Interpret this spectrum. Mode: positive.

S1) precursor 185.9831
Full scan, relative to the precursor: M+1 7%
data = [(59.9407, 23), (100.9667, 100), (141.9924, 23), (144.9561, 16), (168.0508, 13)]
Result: Likely inorganic or metal-containing ion. Estimated probability 0.80. Retention time: 424 s. CE 50.

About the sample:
Organism: Homo sapiens (uninfected)
Mass spectrometer: Thermo Orbitrap Exploris 240
Time: 12 h
Dose: 41 µM
Material: red blood cells
Health: uninfected
Sample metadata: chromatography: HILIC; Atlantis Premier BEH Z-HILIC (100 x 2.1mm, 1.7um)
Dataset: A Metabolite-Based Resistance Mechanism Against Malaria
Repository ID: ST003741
